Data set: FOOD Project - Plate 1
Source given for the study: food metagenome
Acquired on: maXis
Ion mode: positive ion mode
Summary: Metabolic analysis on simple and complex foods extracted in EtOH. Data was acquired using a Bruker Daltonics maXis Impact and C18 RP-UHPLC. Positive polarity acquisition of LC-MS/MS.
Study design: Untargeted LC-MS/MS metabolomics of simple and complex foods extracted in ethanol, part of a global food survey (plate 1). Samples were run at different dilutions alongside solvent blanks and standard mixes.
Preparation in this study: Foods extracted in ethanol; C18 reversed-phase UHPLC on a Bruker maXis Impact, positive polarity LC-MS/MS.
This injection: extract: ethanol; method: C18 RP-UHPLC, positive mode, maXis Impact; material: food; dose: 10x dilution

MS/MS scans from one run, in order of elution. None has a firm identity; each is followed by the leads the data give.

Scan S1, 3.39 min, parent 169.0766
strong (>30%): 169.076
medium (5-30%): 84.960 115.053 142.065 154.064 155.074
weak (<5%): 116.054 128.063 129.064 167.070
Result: Neutral losses: HCN to 142.065. The ion is C11H9N2+. A better scan would help confirm this.

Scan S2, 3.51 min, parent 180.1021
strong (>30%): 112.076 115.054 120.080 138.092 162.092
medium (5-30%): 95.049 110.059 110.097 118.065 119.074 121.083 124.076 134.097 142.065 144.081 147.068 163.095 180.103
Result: Neutral losses: H2O to 162.092, C2H2O to 138.092, CH2O2 to 134.097, C2H4O2 to 120.080. Assigned ions: 138.092 C8H12NO+, 120.080 C8H10N+, 115.054 C9H7+, 112.076 C6H10NO+. Likely formula C10H13NO2 ([M+H]+, ion C10H14NO2+). Confidence 0.94.

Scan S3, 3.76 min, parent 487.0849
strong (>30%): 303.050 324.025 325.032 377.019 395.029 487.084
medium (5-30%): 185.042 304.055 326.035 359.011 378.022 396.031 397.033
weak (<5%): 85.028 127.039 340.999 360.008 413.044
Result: Neutral losses: C6H10O5 to 325.032. Peaks explained: 325.032 C15H10NaO7+, 303.050 C15H11O7+, 185.042 C6H10NaO5+, 85.028 C4H5O2+. The ion is C21H20NaO12+.

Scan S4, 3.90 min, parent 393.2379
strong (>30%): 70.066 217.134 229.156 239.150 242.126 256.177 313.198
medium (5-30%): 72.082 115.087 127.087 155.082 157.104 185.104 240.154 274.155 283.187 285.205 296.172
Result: By mass alone: 127.087 C6H11N2O+. No formula scored well. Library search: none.

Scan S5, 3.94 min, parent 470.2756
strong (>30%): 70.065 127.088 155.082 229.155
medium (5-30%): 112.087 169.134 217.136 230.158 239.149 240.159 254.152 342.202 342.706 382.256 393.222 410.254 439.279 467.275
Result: Neutral losses: C2H4O2 to 410.254. By mass alone: 155.082 C7H11N2O2+, 112.087 C5H10N3+, 70.065 C4H8N+. No formula scored well. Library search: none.

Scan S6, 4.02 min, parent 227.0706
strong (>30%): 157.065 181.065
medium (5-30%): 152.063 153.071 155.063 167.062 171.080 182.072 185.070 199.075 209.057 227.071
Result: Neutral losses: CO to 199.075, CH2O2 to 181.065, C2H2O3 to 153.071. Fragment formulas: 199.075 C13H11O2+, 181.065 C13H9O+, 157.065 C11H9O+, 153.071 C12H9+. Likely formula C14H10O3 ([M+H]+, ion C14H11O3+). Confidence 0.83.
Possible structures for C14H10O3 [M+H]+ (probability): Dithranol, O=C1c2c(O)cccc2Cc2cccc(O)c21, p=0.22; 2,4,5-phenanthrenetriol, Oc1cc(O)c2c(ccc3cccc(O)c32)c1, p=0.14; not listed, p=0.64

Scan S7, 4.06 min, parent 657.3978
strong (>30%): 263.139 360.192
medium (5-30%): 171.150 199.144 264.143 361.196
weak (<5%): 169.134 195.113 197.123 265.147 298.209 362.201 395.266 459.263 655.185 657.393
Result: Assigned ions: 360.192 C19H26N3O4+, 263.139 C14H19N2O3+, 199.144 C10H19N2O2+, 171.150 C9H19N2O+. [M+H]+ of C34H52N6O7; probably CC(C)C(N)C(=O)NC(C(=O)NC(C(=O)N1CCCC1C(=O)N1CCCC1C(=O)NC(Cc1ccccc1)C(=O)O)C(C)C)C(C)C or a near isomer. Confidence 0.72.
Possible structures for C34H52N6O7 [M+H]+ (probability): CC(C)C(N)C(=O)NC(C(=O)NC(C(=O)N1CCCC1C(=O)N1CCCC1C(=O)NC(Cc1ccccc1)C(=O)O)C(C)C)C(C)C, p=0.72; not listed, p=0.28

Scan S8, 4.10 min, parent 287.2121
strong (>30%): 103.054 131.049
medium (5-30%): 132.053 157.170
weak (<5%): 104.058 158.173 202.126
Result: Fragment formulas: 157.170 C9H21N2+, 131.049 C9H7O+, 103.054 C8H7+. Likely formula C18H26N2O ([M+H]+, ion C18H27N2O+). Confidence 0.90.
